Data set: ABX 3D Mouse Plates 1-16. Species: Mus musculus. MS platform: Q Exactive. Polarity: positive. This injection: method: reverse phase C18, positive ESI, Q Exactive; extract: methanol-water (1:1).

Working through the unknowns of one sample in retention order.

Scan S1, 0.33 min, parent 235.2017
60.0449[102] "C2H6NO+"
70.0655[70] "C4H8N+"
74.0604[99] "C3H8NO+"
84.0809[165] "C5H10N+"
86.0965[93] "C5H12N+"
98.9753[85]
110.0714[135]
118.0864[163] "C5H12NO2+"
160.1335[1000] "C8H18NO2+ loss of C3H9NO"
162.9918[76]
172.9524[134]
174.9916[100]
190.1437[179] "C9H20NO3+ loss of C2H7N"
193.0019[88]
ID: Likely formula C11H26N2O3 ([M+H]+, ion C11H27N2O3+).

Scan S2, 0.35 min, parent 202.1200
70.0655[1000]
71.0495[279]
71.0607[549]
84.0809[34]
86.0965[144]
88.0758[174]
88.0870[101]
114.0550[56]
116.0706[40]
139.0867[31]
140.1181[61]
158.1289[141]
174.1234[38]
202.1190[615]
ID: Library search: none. Formula: undetermined. Fragments with one fitting formula: 158.1289 C7H16N3O+, 140.1181 C7H14N3+, 114.0550 C5H8NO2+, 88.0870 C3H10N3+, 88.0758 C4H10NO+, 86.0965 C5H12N+, 71.0607 C3H7N2+, 71.0495 C4H7O+, 70.0655 C4H8N+. Possible markers: 70.0655 (proline immonium).

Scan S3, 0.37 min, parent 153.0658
92.0495[44] "C6H6N+ loss of CH3NO2"
95.0604[28] "C5H7N2+ loss of C2H2O2"
108.0444[13] "C6H6NO+ loss of CH3NO"
110.0349[59]
110.0601[33] "C6H8NO+ loss of HNCO"
112.0869[6]
122.0237[12] "C6H4NO2+ loss of CH5N"
126.0550[30] "C6H8NO2+ loss of HCN"
128.0454[30]
134.0601[7]
135.0301[23]
136.0145[12]
136.0395[21] "C7H6NO2+ loss of NH3"
153.0660[1000] "C7H9N2O2+ precursor"
ID: Composition C7H9N2O2+; not identified further.
